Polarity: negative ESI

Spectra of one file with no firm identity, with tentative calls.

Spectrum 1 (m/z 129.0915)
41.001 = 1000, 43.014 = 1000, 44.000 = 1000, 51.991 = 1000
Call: Ion formula probably C7H13O2-. Much of the strong signal is not assigned to this ion.

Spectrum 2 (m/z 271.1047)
41.013 = 263, 78.955 = 194, 95.023 = 419 C4H3N2O-, 96.958 = 156, 112.047 = 113, 114.021 = 113, 131.080 = 1000 C5H11N2O2-, 141.103 = 113 C7H13N2O-, 154.942 = 156, 156.076 = 661 C6H10N3O2-
Call: Ion formula probably C10H15N4O5-.
Candidates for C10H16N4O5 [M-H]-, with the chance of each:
  Antibiotic A 19009, CC(N)C(=O)NC(CNC(=O)C=CC(N)=O)C(=O)O, p=22%
  none of these, p=78%

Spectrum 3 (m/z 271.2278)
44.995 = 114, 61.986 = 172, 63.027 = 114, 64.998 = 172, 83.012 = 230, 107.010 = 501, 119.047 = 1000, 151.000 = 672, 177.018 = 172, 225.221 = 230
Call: Ion formula probably C16H31O3-. Much of the strong signal is not assigned to this ion.

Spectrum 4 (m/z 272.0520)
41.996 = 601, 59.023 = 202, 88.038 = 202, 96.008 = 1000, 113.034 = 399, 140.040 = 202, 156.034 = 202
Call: Fragments with one fitting formula: 96.008 C4H2NO2-, 88.038 C3H6NO2-.

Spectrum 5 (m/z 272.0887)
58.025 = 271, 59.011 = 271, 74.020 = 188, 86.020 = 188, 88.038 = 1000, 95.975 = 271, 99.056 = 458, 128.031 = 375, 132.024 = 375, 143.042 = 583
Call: Ion formula probably C10H14N3O6-.

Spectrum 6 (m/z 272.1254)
58.028 = 140 C2H4NO-, 87.053 = 155, 88.038 = 1000 C3H6NO2-, 115.085 = 236 C5H11N2O-, 124.038 = 167 C6H6NO2-, 129.065 = 50 C5H9N2O2-, 141.064 = 84 C6H9N2O2-, 159.075 = 133 C6H11N2O3-, 182.090 = 29, 186.122 = 447 C8H16N3O2- (C3H2O3 lost)
Call: Tentatively CC(=O)NC(C)C(=O)NC(C)C(=O)NC(C)C(=O)O or a related isomer (C11H19N3O5, [M-H]-).
Candidates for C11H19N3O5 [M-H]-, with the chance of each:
  CC(=O)NC(C)C(=O)NC(C)C(=O)NC(C)C(=O)O, p=63%
  none of these, p=37%

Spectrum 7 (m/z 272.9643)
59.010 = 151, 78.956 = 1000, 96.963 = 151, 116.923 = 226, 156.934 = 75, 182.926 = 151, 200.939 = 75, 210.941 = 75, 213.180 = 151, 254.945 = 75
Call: Formula candidates: C8H5N2O5S2- (31% of fragment height).

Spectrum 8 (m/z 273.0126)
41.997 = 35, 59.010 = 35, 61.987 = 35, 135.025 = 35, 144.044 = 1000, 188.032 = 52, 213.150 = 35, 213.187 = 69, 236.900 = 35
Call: Formula candidates: C8H9N4O3S2- (49% of fragment height).

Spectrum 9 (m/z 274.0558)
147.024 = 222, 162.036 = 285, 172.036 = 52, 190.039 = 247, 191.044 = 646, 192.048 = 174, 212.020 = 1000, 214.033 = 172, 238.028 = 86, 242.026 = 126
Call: Neutral losses: CH4O to 242.026, C2H4O2 to 214.033.

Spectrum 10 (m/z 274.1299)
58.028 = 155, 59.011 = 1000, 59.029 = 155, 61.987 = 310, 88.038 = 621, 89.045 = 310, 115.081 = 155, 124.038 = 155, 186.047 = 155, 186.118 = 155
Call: Ion formula probably C12H20NO6-. Much of the strong signal is not assigned to this ion.

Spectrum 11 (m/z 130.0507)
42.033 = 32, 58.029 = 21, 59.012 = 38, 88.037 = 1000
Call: Tentatively N-acetylalanine, CC(=O)NC(C)C(=O)O (C5H9NO3, [M-H]-). Much of the strong signal is not assigned to this ion.

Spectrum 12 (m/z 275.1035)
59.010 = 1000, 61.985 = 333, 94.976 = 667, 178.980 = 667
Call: Ion formula probably C14H15N2O4-. Much of the strong signal is not assigned to this ion.

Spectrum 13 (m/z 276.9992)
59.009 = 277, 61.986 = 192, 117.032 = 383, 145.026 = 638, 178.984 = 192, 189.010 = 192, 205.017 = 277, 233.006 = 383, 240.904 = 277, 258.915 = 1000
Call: Ion formula probably C12H5O8-. Much of the strong signal is not assigned to this ion.

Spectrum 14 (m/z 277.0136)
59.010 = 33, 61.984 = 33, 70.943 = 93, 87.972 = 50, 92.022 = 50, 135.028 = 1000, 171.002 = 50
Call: Formula candidates: C8H9N2O7S- (66% of fragment height). The first would be C8H10N2O7S as [M-H]-. Assuming C8H9N2O7S-: fragment formulas: 171.002 C5H3N2O5-, 135.028 C4H7O5-.

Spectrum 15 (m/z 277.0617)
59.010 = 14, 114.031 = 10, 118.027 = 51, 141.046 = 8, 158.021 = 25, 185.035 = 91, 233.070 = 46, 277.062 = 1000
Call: Formula candidates: C14H14O4P- (77% of fragment height); C8H13N4O5S- (90% of fragment height). Neutral losses: CO2 to 233.070.
